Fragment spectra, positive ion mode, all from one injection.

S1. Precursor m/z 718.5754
86.0835; 5 | 90.9783; 5 | 97.0259; 6 | 103.0367; 5 | 123.0768; 6 | 129.0918; 5 | 133.0796; 6 | 135.0014; 14 |
184.0735; 100 | 205.1247; 5 | 218.9113; 4 | 245.9805; 5 | 247.2359; 5 | 252.2569; 5 | 254.2586; 5 | 264.2680; 13 = C18H34N+ |
277.2112; 5 | 292.2245; 5 | 297.1849; 6 = C20H25O2+ | 310.9491; 5 | 340.9240; 4 | 349.1939; 7 | 353.2317; 13 | 354.2254; 6 |
367.1678; 5 | 375.0020; 5 | 383.2075; 4 | 460.2361; 5 | 519.4988; 5 | 536.5145; 9 | 539.5023; 5 = C34H67O4+
Which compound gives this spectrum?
Tentatively the lipid PC O-32:1 (C40H80NO7P, [M+H]+). This scan alone may not settle the call. Estimated probability 0.65. Eluted at 616 s.

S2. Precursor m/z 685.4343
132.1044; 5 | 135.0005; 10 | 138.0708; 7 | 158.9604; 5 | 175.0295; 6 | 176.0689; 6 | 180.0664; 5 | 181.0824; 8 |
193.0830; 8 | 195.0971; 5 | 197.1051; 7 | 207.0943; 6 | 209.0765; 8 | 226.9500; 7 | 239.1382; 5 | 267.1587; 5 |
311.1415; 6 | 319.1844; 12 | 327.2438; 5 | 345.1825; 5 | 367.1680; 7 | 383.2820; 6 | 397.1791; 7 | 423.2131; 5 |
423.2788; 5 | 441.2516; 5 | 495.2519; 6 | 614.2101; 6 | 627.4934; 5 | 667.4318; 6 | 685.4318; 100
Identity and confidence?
Best ion formula, uncertain: C42H63NaO4P+. Another ion of the same compound would help confirm this. Eluted at 713 s.

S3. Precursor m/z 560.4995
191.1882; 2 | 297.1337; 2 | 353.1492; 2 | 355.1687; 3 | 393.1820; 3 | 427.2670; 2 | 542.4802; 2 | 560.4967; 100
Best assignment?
Ion formula C34H67NNaO3+; adduct and structure open. Another ion of the same compound would help confirm this. Eluted at 719 s.

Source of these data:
Species: Mus musculus
Instrument: maXis 4G
Treatment: glycocholic acid gavage
Material: gallbladder
Extract: methanol-water (7:3)
Title: Bile acids gavage experiment
